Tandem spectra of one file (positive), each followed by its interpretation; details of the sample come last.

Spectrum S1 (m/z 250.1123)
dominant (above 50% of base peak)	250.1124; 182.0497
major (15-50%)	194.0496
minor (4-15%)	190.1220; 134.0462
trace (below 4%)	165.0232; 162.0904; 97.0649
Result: [M+H]+ of C11H15N5S, probably N-(3-methylbut-2-enyl)-2-methylsulfanyl-7H-purin-6-amine, CSc1nc(NCC=C(C)C)c2[nH]cnc2n1. Class: Imidazopyrimidines. (p = 0.76). RT 7.2 min.
Peak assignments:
- m/z 134.0462 C5H4N5+ (C6H12S lost)
- m/z 182.0497 C6H8N5S+ (piece *Nc1nc(SC)nc2nc[nH]c12)
- m/z 194.0496 C7H8N5S+ (piece *CNc1nc(SC)nc2nc[nH]c12)
- m/z 250.1124 C11H16N5S+ (precursor)
Candidates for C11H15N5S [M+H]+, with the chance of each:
- N-(3-methylbut-2-enyl)-2-methylsulfanyl-7H-purin-6-amine, CSc1nc(NCC=C(C)C)c2[nH]cnc2n1: 0.76
- something else: 0.24

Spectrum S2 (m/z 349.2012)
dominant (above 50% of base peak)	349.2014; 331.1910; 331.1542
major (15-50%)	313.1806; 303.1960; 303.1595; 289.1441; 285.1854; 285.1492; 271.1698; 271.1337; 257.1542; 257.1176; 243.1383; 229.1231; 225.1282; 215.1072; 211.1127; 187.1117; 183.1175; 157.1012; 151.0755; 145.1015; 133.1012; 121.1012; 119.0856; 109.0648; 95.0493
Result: Ion C20H29O5+, likely [M+H]+ of C20H28O5; structure open. (p = 0.88). RT 7.8 min.
Peak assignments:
- m/z 95.0493 C6H7O+
- m/z 109.0648 C7H9O+
- m/z 119.0856 C9H11+
- m/z 121.1012 C9H13+
- m/z 133.1012 C10H13+
- m/z 145.1015 C11H13+
- m/z 151.0755 C9H11O2+ (C11H18O3 lost)
- m/z 157.1012 C12H13+ (C8H16O5 lost)
- m/z 183.1175 C14H15+ (C6H14O5 lost)
- m/z 187.1117 C13H15O+ (C7H14O4 lost)
- m/z 215.1072 C14H15O2+ (C6H14O3 lost)
- m/z 229.1231 C15H17O2+ (C5H12O3 lost)
- m/z 243.1383 C16H19O2+ (C4H10O3 lost)
- m/z 257.1542 C17H21O2+ (C3H8O3 lost)
- m/z 271.1337 C17H19O3+ (C3H10O2 lost)
- m/z 271.1698 C18H23O2+ (C2H6O3 lost)
- m/z 285.1492 C18H21O3+ (C2H8O2 lost)
- m/z 285.1854 C19H25O2+ (CH2O2 + H2O lost)
- m/z 289.1441 C17H21O4+ (C3H8O lost)
- m/z 303.1595 C18H23O4+ (C2H6O lost)
- m/z 303.1960 C19H27O3+ (CH2O2 lost)
- m/z 313.1806 C20H25O3+ (2 H2O lost)
- m/z 331.1910 C20H27O4+ (H2O lost)
- m/z 349.2014 C20H29O5+ (precursor)

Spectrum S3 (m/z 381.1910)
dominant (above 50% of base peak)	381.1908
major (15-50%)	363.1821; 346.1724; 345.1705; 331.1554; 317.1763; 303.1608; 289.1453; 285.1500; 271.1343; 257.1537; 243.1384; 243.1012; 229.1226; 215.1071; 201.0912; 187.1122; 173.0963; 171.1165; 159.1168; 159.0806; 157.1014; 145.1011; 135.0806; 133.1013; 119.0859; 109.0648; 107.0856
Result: Ion C20H29O7+, likely [M+H]+ of C20H28O7; structure open. (p = 0.95). RT 7.6 min.
Peak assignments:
- m/z 107.0856 C8H11+
- m/z 109.0648 C7H9O+
- m/z 119.0859 C9H11+
- m/z 133.1013 C10H13+
- m/z 135.0806 C9H11O+
- m/z 145.1011 C11H13+
- m/z 157.1014 C12H13+
- m/z 159.0806 C11H11O+
- m/z 159.1168 C12H15+
- m/z 171.1165 C13H15+
- m/z 173.0963 C12H13O+
- m/z 187.1122 C13H15O+ (C7H14O6 lost)
- m/z 201.0912 C13H13O2+ (C7H16O5 lost)
- m/z 215.1071 C14H15O2+ (C6H14O5 lost)
- m/z 229.1226 C15H17O2+ (C5H12O5 lost)
- m/z 243.1384 C16H19O2+ (C4H10O5 lost)
- m/z 257.1537 C17H21O2+ (C3H8O5 lost)
- m/z 331.1554 C19H23O5+ (CH6O2 lost)
- m/z 345.1705 C20H25O5+ (2 H2O lost)
- m/z 381.1908 C20H29O7+ (precursor)

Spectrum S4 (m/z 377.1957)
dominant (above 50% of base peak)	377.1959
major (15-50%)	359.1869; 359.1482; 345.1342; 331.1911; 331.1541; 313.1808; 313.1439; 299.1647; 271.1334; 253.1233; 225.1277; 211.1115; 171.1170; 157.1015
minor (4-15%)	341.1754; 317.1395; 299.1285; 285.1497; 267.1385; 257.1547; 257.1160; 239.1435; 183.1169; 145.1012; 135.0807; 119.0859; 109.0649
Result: Ion C21H29O6+, likely [M+H]+ of C21H28O6; structure open. (p = 0.92). RT 7.1 min.
Peak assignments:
- m/z 109.0649 C7H9O+
- m/z 119.0859 C9H11+
- m/z 135.0807 C9H11O+
- m/z 145.1012 C11H13+
- m/z 157.1015 C12H13+
- m/z 171.1170 C13H15+
- m/z 183.1169 C14H15+ (C7H14O6 lost)
- m/z 211.1115 C15H15O+ (C6H14O5 lost)
- m/z 225.1277 C16H17O+ (C5H12O5 lost)
- m/z 239.1435 C17H19O+ (C4H10O5 lost)
- m/z 257.1547 C17H21O2+ (C4H8O4 lost)
- m/z 267.1385 C18H19O2+ (C3H10O4 lost)
- m/z 271.1334 C17H19O3+ (C4H10O3 lost)
- m/z 285.1497 C18H21O3+ (C3H8O3 lost)
- m/z 299.1285 C18H19O4+ (C3H10O2 lost)
- m/z 299.1647 C19H23O3+ (C2H6O3 lost)
- m/z 313.1439 C19H21O4+ (C2H8O2 lost)
- m/z 313.1808 C20H25O3+ (CH2O2 + H2O lost)
- m/z 317.1395 C18H21O5+ (C3H8O lost)
- m/z 331.1541 C19H23O5+ (C2H6O lost)
- m/z 331.1911 C20H27O4+ (CH2O2 lost)
- m/z 341.1754 C21H25O4+ (2 H2O lost)
- m/z 377.1959 C21H29O6+ (precursor)

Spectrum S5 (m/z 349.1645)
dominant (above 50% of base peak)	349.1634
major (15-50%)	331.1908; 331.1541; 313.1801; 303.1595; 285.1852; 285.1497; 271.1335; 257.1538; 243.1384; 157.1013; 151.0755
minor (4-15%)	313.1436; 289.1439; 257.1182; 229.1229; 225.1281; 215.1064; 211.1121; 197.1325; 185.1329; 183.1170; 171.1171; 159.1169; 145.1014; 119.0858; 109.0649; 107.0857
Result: Ion C19H25O6+, likely [M+H]+ of C19H24O6; structure open. (p = 0.87). RT 7.6 min.
Peak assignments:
- m/z 107.0857 C8H11+
- m/z 109.0649 C7H9O+
- m/z 119.0858 C9H11+
- m/z 145.1014 C11H13+
- m/z 151.0755 C9H11O2+ (C10H14O4 lost)
- m/z 157.1013 C12H13+ (C7H12O6 lost)
- m/z 159.1169 C12H15+ (C7H10O6 lost)
- m/z 171.1171 C13H15+ (C6H10O6 lost)
- m/z 183.1170 C14H15+ (C5H10O6 lost)
- m/z 185.1329 C14H17+ (C5H8O6 lost)
- m/z 197.1325 C15H17+ (C4H8O6 lost)
- m/z 211.1121 C15H15O+ (C4H10O5 lost)
- m/z 215.1064 C14H15O2+ (C5H10O4 lost)
- m/z 225.1281 C16H17O+ (C3H8O5 lost)
- m/z 229.1229 C15H17O2+ (C4H8O4 lost)
- m/z 243.1384 C16H19O2+ (C3H6O4 lost)
- m/z 257.1182 C16H17O3+ (C3H8O3 lost)
- m/z 257.1538 C17H21O2+ (C2H4O4 lost)
- m/z 271.1335 C17H19O3+ (C2H6O3 lost)
- m/z 285.1497 C18H21O3+ (CH2O2 + H2O lost)
- m/z 289.1439 C17H21O4+ (C2H4O2 lost)
- m/z 303.1595 C18H23O4+ (CH2O2 lost)
- m/z 313.1436 C19H21O4+ (2 H2O lost)
- m/z 331.1541 C19H23O5+ (H2O lost)
- m/z 349.1634 C19H25O6+ (precursor)

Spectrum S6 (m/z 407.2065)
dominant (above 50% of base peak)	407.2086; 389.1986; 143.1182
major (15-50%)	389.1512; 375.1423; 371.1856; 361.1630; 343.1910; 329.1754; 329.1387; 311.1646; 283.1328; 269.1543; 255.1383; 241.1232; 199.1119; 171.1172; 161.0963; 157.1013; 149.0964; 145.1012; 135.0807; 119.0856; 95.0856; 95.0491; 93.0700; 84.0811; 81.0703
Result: Losses from the precursor: 2 H2O to 371.1856, CH2O2 + H2O to 343.1910. By mass alone: 171.1172 C13H15+, 157.1013 C12H13+, 149.0964 C10H13O+, 145.1012 C11H13+, 143.1182 C7H15N2O+, 135.0807 C9H11O+, 119.0856 C9H11+, 95.0856 C7H11+, 95.0491 C6H7O+, 93.0700 C7H9+, 84.0811 C5H10N+, 81.0703 C6H9+. Often a marker: 84.0811 (lysine or pipecolate immonium); isomers are possible. RT 7.3 min.

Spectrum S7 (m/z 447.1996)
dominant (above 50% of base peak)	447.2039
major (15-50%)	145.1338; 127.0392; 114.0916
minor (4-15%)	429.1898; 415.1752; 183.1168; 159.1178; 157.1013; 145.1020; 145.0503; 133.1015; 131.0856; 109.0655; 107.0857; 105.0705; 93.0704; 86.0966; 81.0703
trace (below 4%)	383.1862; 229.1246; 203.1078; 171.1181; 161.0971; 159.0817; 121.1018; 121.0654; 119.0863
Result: Losses from the precursor: H2O to 429.1898. By mass alone: 157.1013 C12H13+, 145.1338 C7H17N2O+, 133.1015 C10H13+, 131.0856 C10H11+, 127.0392 C6H7O3+, 121.1018 C9H13+, 121.0654 C8H9O+, 114.0916 C6H12NO+, 107.0857 C8H11+, 105.0705 C8H9+, 93.0704 C7H9+, 86.0966 C5H12N+, 81.0703 C6H9+. Often a marker: 86.0966 (leucine or isoleucine immonium); isomers are possible. RT 7.4 min.

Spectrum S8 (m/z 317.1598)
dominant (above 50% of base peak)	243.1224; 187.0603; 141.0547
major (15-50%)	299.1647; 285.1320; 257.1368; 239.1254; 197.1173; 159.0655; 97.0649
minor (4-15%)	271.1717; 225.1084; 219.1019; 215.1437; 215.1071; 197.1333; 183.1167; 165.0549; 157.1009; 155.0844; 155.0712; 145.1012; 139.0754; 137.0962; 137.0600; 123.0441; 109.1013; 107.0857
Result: Ion C15H25O7+, likely [M+H]+ of C15H24O7; structure open. (p = 0.88). RT 7.8 min.
Peak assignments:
- m/z 97.0649 C6H9O+
- m/z 107.0857 C8H11+
- m/z 109.1013 C8H13+
- m/z 123.0441 C7H7O2+ (C8H18O5 lost)
- m/z 137.0600 C8H9O2+ (C7H16O5 lost)
- m/z 137.0962 C9H13O+ (C6H12O6 lost)
- m/z 139.0754 C8H11O2+ (C7H14O5 lost)
- m/z 141.0547 C7H9O3+ (C8H16O4 lost)
- m/z 145.1012 C11H13+ (C4H12O7 lost)
- m/z 155.0712 C8H11O3+ (C7H14O4 lost)
- m/z 157.1009 C12H13+ (C3H12O7 lost)
- m/z 159.0655 C7H11O4+ (C8H14O3 lost)
- m/z 165.0549 C9H9O3+ (C6H16O4 lost)
- m/z 183.1167 C14H15+ (CH10O7 lost)
- m/z 187.0603 C8H11O5+ (C7H14O2 lost)
- m/z 197.1173 C11H17O3+ (C4H8O4 lost)
- m/z 215.1071 C14H15O2+ (CH10O5 lost)
- m/z 219.1019 C13H15O3+ (C2H10O4 lost)
- m/z 243.1224 C12H19O5+ (C3H6O2 lost)

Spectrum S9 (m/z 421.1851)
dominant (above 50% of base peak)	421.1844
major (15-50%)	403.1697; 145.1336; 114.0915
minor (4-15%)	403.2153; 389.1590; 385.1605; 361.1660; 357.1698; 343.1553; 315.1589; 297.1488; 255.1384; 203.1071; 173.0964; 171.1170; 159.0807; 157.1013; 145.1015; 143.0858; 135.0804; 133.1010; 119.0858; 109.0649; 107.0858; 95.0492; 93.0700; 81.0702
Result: Losses from the precursor: CH4O to 389.1590, CH2O2 + H2O to 357.1698. By mass alone: 171.1170 C13H15+, 157.1013 C12H13+, 145.1336 C7H17N2O+, 145.1015 C11H13+, 143.0858 C11H11+, 135.0804 C9H11O+, 133.1010 C10H13+, 119.0858 C9H11+, 114.0915 C6H12NO+, 109.0649 C7H9O+, 107.0858 C8H11+, 95.0492 C6H7O+, 93.0700 C7H9+, 81.0702 C6H9+. RT 7.1 min.

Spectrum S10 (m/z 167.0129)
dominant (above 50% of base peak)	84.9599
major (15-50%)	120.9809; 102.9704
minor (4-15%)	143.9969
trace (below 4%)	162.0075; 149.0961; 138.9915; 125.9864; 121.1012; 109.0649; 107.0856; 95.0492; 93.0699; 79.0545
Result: Likely inorganic or metal-containing ion. (p = 0.80). RT 7.3 min.

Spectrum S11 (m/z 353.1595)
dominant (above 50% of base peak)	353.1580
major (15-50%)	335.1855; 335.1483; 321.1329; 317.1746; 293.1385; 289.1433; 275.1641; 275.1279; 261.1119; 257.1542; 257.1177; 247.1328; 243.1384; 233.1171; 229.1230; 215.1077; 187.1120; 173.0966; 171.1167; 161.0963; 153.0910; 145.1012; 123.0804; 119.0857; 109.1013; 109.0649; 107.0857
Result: Ion C18H25O7+, likely [M+H]+ of C18H24O7; structure open. (p = 0.88). RT 7.3 min.
Peak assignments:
- m/z 107.0857 C8H11+
- m/z 109.0649 C7H9O+
- m/z 109.1013 C8H13+
- m/z 119.0857 C9H11+
- m/z 123.0804 C8H11O+
- m/z 145.1012 C11H13+
- m/z 153.0910 C9H13O2+
- m/z 161.0963 C11H13O+ (C7H12O6 lost)
- m/z 171.1167 C13H15+ (C5H10O7 lost)
- m/z 173.0966 C12H13O+ (C6H12O6 lost)
- m/z 187.1120 C13H15O+ (C5H10O6 lost)
- m/z 215.1077 C14H15O2+ (C4H10O5 lost)
- m/z 229.1230 C15H17O2+ (C3H8O5 lost)
- m/z 233.1171 C14H17O3+ (C4H8O4 lost)
- m/z 243.1384 C16H19O2+ (C2H6O5 lost)
- m/z 247.1328 C15H19O3+ (C3H6O4 lost)
- m/z 257.1177 C16H17O3+ (C2H8O4 lost)
- m/z 257.1542 C17H21O2+ (CH4O5 lost)
- m/z 261.1119 C15H17O4+ (C3H8O3 lost)
- m/z 275.1279 C16H19O4+ (C2H6O3 lost)
- m/z 275.1641 C17H23O3+ (CH2O4 lost)
- m/z 289.1433 C17H21O4+ (CH2O2 + H2O lost)
- m/z 293.1385 C16H21O5+ (C2H4O2 lost)
- m/z 321.1329 C17H21O6+ (CH4O lost)
- m/z 353.1580 C18H25O7+ (precursor)

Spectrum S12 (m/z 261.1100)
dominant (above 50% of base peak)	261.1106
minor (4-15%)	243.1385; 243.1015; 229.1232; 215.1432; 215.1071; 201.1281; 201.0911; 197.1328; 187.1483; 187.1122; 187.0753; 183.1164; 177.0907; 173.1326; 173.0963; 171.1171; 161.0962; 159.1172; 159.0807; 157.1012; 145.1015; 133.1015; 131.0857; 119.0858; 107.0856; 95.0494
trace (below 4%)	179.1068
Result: Best ion formula, uncertain: C13H18NaO4+. (p = 0.77). RT 7.6 min.
Peak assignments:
- m/z 95.0494 C6H7O+ (C7H11NaO3 lost)
- m/z 107.0856 C8H11+ (C5H7NaO4 lost)
- m/z 119.0858 C9H11+ (C4H7NaO4 lost)
- m/z 131.0857 C10H11+ (C3H7NaO4 lost)
- m/z 133.1015 C10H13+ (C3H5NaO4 lost)
- m/z 145.1015 C11H13+ (C2H5NaO4 lost)
- m/z 157.1012 C12H13+ (CH5NaO4 lost)
- m/z 159.0807 C11H11O+ (C2H7NaO3 lost)
- m/z 159.1172 C12H15+ (CH3NaO4 lost)
- m/z 161.0962 C11H13O+ (C2H5NaO3 lost)
- m/z 173.0963 C12H13O+ (CH5NaO3 lost)
- m/z 177.0907 C11H13O2+ (C2H5NaO2 lost)
- m/z 179.1068 C11H15O2+ (C2H3NaO2 lost)
- m/z 187.0753 C12H11O2+ (CH7NaO2 lost)
- m/z 187.1122 C13H15O+ (H3NaO3 lost)
- m/z 201.0911 C13H13O2+ (H5NaO2 lost)
- m/z 261.1106 C13H18NaO4+ (precursor)

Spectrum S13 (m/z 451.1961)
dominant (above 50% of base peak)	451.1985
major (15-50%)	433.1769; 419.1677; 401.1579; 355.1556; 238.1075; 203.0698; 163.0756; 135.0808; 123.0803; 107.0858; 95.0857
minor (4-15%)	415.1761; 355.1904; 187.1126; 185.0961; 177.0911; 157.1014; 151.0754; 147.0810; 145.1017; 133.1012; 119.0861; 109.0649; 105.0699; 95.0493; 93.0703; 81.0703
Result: Best ion formula, uncertain: C23H31O9+. A better scan would help confirm this. (p = 0.89). RT 7.4 min.
Peak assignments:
- m/z 81.0703 C6H9+
- m/z 93.0703 C7H9+
- m/z 95.0493 C6H7O+
- m/z 95.0857 C7H11+
- m/z 105.0699 C8H9+
- m/z 107.0858 C8H11+
- m/z 109.0649 C7H9O+
- m/z 119.0861 C9H11+
- m/z 123.0803 C8H11O+
- m/z 133.1012 C10H13+
- m/z 135.0808 C9H11O+
- m/z 145.1017 C11H13+
- m/z 147.0810 C10H11O+
- m/z 151.0754 C9H11O2+
- m/z 157.1014 C12H13+
- m/z 163.0756 C10H11O2+
- m/z 177.0911 C11H13O2+
- m/z 185.0961 C13H13O+
- m/z 187.1126 C13H15O+
- m/z 203.0698 C12H11O3+
- m/z 355.1904 C22H27O4+ (CH4O5 lost)
- m/z 415.1761 C23H27O7+ (2 H2O lost)
- m/z 451.1985 C23H31O9+ (precursor)

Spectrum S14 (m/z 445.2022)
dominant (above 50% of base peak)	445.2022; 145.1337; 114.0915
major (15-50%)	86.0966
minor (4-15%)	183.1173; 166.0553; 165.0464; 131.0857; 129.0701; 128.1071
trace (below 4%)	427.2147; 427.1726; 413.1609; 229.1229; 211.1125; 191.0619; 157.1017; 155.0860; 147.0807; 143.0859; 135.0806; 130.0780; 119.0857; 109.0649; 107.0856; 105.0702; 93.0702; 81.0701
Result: By mass alone: 145.1337 C7H17N2O+, 131.0857 C10H11+, 129.0701 C10H9+, 114.0915 C6H12NO+, 86.0966 C5H12N+. Often a marker: 86.0966 (leucine or isoleucine immonium); isomers are possible. RT 7.3 min.

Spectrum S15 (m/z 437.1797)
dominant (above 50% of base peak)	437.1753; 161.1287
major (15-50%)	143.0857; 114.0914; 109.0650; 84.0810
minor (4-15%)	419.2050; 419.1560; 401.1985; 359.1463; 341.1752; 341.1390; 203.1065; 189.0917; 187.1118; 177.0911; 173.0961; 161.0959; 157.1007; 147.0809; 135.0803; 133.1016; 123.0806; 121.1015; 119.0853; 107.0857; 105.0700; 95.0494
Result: By mass alone: 161.1287 C7H17N2O2+, 161.0959 C11H13O+, 143.0857 C11H11+, 135.0803 C9H11O+, 133.1016 C10H13+, 123.0806 C8H11O+, 121.1015 C9H13+, 119.0853 C9H11+, 114.0914 C6H12NO+, 109.0650 C7H9O+, 107.0857 C8H11+, 105.0700 C8H9+, 95.0494 C6H7O+, 84.0810 C5H10N+. Often a marker: 84.0810 (lysine or pipecolate immonium); isomers are possible. RT 7.2 min.

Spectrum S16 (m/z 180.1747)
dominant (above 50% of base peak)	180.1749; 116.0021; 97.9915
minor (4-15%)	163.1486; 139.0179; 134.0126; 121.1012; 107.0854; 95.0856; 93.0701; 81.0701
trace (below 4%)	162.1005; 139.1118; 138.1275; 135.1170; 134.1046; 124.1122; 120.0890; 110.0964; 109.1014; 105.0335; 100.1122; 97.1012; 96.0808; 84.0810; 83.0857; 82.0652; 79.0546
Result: The ion is C12H22N+. A better scan would help confirm this. Much of the strong signal is not assigned to this ion. RT 7.4 min.

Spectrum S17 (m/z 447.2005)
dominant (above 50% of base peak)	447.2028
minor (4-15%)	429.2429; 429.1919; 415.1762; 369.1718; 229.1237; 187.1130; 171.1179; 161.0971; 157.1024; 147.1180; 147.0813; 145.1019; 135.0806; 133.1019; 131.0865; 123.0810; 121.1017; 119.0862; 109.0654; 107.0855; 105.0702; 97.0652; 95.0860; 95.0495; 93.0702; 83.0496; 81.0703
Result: The ion is C24H31O8+. A better scan would help confirm this. (p = 0.95). RT 7.7 min.
Peak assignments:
- m/z 81.0703 C6H9+
- m/z 83.0496 C5H7O+
- m/z 93.0702 C7H9+
- m/z 95.0495 C6H7O+
- m/z 95.0860 C7H11+
- m/z 97.0652 C6H9O+
- m/z 105.0702 C8H9+
- m/z 107.0855 C8H11+
- m/z 109.0654 C7H9O+
- m/z 119.0862 C9H11+
- m/z 121.1017 C9H13+
- m/z 123.0810 C8H11O+
- m/z 131.0865 C10H11+
- m/z 133.1019 C10H13+
- m/z 135.0806 C9H11O+
- m/z 145.1019 C11H13+
- m/z 147.0813 C10H11O+
- m/z 147.1180 C11H15+
- m/z 161.0971 C11H13O+
- m/z 171.1179 C13H15+
- m/z 415.1762 C23H27O7+ (CH4O lost)
- m/z 429.1919 C24H29O7+ (H2O lost)
- m/z 447.2028 C24H31O8+ (precursor)

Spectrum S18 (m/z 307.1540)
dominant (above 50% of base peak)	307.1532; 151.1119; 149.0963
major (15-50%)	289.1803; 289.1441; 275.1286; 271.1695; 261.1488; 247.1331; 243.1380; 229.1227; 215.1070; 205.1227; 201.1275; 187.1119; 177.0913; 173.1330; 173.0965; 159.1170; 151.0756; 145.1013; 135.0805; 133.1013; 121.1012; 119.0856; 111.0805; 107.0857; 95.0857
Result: Ion C17H23O5+, likely [M+H]+ of C17H22O5; structure open. (p = 0.78). RT 7.5 min.
Peak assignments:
- m/z 95.0857 C7H11+
- m/z 107.0857 C8H11+
- m/z 111.0805 C7H11O+ (C10H12O4 lost)
- m/z 119.0856 C9H11+ (C8H12O5 lost)
- m/z 121.1012 C9H13+ (C8H10O5 lost)
- m/z 133.1013 C10H13+ (C7H10O5 lost)
- m/z 135.0805 C9H11O+ (C8H12O4 lost)
- m/z 145.1013 C11H13+ (C6H10O5 lost)
- m/z 149.0963 C10H13O+ (C7H10O4 lost)
- m/z 151.0756 C9H11O2+ (C8H12O3 lost)
- m/z 151.1119 C10H15O+ (C7H8O4 lost)
- m/z 159.1170 C12H15+ (C5H8O5 lost)
- m/z 173.0965 C12H13O+ (C5H10O4 lost)
- m/z 173.1330 C13H17+ (C4H6O5 lost)
- m/z 177.0913 C11H13O2+ (C6H10O3 lost)
- m/z 187.1119 C13H15O+ (C4H8O4 lost)
- m/z 201.1275 C14H17O+ (C3H6O4 lost)
- m/z 205.1227 C13H17O2+ (C4H6O3 lost)
- m/z 215.1070 C14H15O2+ (C3H8O3 lost)
- m/z 229.1227 C15H17O2+ (C2H6O3 lost)
- m/z 243.1380 C16H19O2+ (CH2O2 + H2O lost)
- m/z 247.1331 C15H19O3+ (C2H4O2 lost)
- m/z 261.1488 C16H21O3+ (CH2O2 lost)
- m/z 275.1286 C16H19O4+ (CH4O lost)
- m/z 289.1441 C17H21O4+ (H2O lost)
- m/z 307.1532 C17H23O5+ (precursor)
Candidates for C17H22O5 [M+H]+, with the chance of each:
- Tenulin, CC1CC2OC(=O)C3(C)C2C(OC3(C)O)C2(C)C(=O)C=CC12: 0.13
- something else: 0.87

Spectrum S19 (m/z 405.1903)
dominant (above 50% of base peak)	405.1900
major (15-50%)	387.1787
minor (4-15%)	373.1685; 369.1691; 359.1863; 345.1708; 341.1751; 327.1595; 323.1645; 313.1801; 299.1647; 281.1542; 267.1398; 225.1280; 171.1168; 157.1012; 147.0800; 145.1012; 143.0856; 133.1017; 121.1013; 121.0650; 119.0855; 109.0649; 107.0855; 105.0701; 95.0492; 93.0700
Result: Ion C22H29O7+, likely [M+H]+ of C22H28O7; structure open. (p = 0.86). RT 7.1 min.
Peak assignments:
- m/z 93.0700 C7H9+
- m/z 95.0492 C6H7O+
- m/z 105.0701 C8H9+
- m/z 107.0855 C8H11+
- m/z 109.0649 C7H9O+
- m/z 119.0855 C9H11+
- m/z 121.0650 C8H9O+
- m/z 121.1013 C9H13+
- m/z 133.1017 C10H13+
- m/z 143.0856 C11H11+
- m/z 145.1012 C11H13+
- m/z 147.0800 C10H11O+
- m/z 157.1012 C12H13+
- m/z 171.1168 C13H15+
- m/z 225.1280 C16H17O+ (C6H12O6 lost)
- m/z 281.1542 C19H21O2+ (C3H8O5 lost)
- m/z 299.1647 C19H23O3+ (C3H6O4 lost)
- m/z 313.1801 C20H25O3+ (C2H4O4 lost)
- m/z 323.1645 C21H23O3+ (CH6O4 lost)
- m/z 327.1595 C20H23O4+ (C2H6O3 lost)
- m/z 341.1751 C21H25O4+ (CH2O2 + H2O lost)
- m/z 345.1708 C20H25O5+ (C2H4O2 lost)
- m/z 359.1863 C21H27O5+ (CH2O2 lost)
- m/z 369.1691 C22H25O5+ (2 H2O lost)
- m/z 405.1900 C22H29O7+ (precursor)

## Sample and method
Source given for the study: environmental samples
Acquired on: Q Exactive
Preparation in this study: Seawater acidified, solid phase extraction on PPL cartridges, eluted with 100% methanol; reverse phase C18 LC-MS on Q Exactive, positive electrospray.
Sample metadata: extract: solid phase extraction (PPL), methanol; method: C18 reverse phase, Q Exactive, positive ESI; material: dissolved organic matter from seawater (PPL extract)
Study: Lab ETNP 2017 and 2018
